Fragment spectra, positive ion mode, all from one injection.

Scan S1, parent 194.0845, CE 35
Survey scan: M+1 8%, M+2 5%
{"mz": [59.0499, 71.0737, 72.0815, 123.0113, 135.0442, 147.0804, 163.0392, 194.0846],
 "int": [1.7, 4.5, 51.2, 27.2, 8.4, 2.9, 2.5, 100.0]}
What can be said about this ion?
[M+H-H2O]+ of C7H17NO4S; a weak lead is 3-[2-hydroxypropyl(methyl)amino]propane-1-sulfonic acid, CC(O)CN(C)CCCS(=O)(=O)O or something close to it. It comes off at 1180 s.
Peak assignments: 194.0846 = C7H16NO3S+ precursor; 123.0113 = C3H7O3S+ (loss of C4H9N); 72.0815 = C4H10N+
Ranked candidates for C7H17NO4S [M+H-H2O]+: 3-[2-hydroxypropyl(methyl)amino]propane-1-sulfonic acid, CC(O)CN(C)CCCS(=O)(=O)O 0.27; C[N+](C)(CCO)CCCS(=O)(=O)[O-] 0.03; none of these 0.70

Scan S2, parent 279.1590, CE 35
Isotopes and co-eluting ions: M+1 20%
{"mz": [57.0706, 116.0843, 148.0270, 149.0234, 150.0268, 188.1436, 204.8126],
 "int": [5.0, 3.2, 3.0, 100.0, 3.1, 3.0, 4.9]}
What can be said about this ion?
[M+H]+ of C16H22O4; a weak lead is Dibutyl phthalate, CCCCOC(=O)c1ccccc1C(=O)OCCCC or something close to it. This scan alone may not settle the call. It comes off at 1158 s.
Peak assignments: 149.0234 = C8H5O3+; 57.0706 = C4H9+
Ranked candidates for C16H22O4 [M+H]+: Dibutyl phthalate, CCCCOC(=O)c1ccccc1C(=O)OCCCC 0.39; Butyl isobutyl phthalate, CCCCOC(=O)c1ccccc1C(=O)OCC(C)C 0.16; Diisobutyl phthalate, CC(C)COC(=O)c1ccccc1C(=O)OCC(C)C 0.05; Octyl hydrogen phthalate, CCCCCCCCOC(=O)c1ccccc1C(=O)O 0.04; none of these 0.36

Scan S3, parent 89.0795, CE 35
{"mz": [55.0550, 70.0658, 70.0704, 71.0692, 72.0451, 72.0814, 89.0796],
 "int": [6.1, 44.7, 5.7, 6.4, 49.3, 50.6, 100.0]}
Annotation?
Unassigned. It comes off at 1172 s.

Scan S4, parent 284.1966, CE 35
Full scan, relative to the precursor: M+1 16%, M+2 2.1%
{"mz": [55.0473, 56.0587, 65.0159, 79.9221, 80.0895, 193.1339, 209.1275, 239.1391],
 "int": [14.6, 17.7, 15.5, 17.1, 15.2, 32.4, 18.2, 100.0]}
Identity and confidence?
Tentative composition C14H26N3O3+. This scan alone may not settle the call. It comes off at 1172 s.
Peak assignments: 239.1391 = C12H19N2O3+ (loss of C2H7N); 193.1339 = C11H17N2O+ (loss of C3H9NO2)

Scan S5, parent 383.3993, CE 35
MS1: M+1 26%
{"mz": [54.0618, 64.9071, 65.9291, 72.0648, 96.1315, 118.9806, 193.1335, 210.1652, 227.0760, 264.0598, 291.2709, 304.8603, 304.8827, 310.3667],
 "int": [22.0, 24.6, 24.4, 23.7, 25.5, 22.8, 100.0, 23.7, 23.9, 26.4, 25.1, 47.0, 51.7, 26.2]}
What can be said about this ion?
Tentative composition C24H51N2O+. This scan alone may not settle the call. Much of the strong signal is not assigned to this ion. It comes off at 1159 s.

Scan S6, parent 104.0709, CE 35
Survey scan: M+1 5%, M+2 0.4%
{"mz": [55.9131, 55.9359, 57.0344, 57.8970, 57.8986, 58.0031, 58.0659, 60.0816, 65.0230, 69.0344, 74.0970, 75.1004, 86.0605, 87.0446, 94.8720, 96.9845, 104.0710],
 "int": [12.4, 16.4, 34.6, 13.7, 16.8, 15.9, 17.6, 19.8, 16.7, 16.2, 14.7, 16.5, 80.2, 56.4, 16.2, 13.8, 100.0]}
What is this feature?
Tentatively 3-aminoisobutanoic acid, CC(CN)C(=O)O (C4H9NO2, [M+H]+). This scan alone may not settle the call. It comes off at 1178 s.
Peak assignments: 104.0710 = C4H10NO2+ precursor; 87.0446 = C4H7O2+ (loss of NH3); 86.0605 = C4H8NO+ (loss of H2O); 69.0344 = C4H5O+ (loss of H2O + NH3); 60.0816 = C3H10N+ (loss of CO2); 58.0659 = C3H8N+ (loss of CH2O2); 57.0344 = C3H5O+ (loss of CH5NO)
Ranked candidates for C4H9NO2 [M+H]+: 3-aminoisobutanoic acid, CC(CN)C(=O)O 0.63; none of these 0.37

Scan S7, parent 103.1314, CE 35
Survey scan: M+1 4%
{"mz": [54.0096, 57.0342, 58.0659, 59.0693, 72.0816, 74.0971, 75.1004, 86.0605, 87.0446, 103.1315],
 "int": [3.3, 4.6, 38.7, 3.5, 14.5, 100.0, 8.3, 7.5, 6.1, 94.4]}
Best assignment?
Tentatively Triethylamine, CCN(CC)CC (C6H15N, [M+H]+). The selected precursor is its M+1 isotope peak. It comes off at 1174 s.

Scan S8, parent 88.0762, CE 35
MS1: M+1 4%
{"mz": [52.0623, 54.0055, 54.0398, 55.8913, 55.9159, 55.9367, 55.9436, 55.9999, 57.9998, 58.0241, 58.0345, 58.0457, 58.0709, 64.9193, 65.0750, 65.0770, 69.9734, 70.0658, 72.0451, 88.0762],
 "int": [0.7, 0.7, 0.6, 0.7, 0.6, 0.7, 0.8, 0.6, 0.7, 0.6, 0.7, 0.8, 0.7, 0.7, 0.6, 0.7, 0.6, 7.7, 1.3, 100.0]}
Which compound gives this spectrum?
Precursor loses H2O to 70.0658. Fragments with one fitting formula: 70.0658 C4H8N+. It comes off at 1168 s.

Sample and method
Sample origin: Bacteroides thetaiotaomicron
Instrument: Thermo Q-Exactive HF
Preparation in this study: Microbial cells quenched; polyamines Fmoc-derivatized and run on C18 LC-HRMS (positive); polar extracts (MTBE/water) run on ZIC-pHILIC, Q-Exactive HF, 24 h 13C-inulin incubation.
Strain: ATCC 29148
Material: microbial cells
Method: HILIC-HRMS
Time: 24 h
Treatment: 13C-labelled inulin tracer
Project: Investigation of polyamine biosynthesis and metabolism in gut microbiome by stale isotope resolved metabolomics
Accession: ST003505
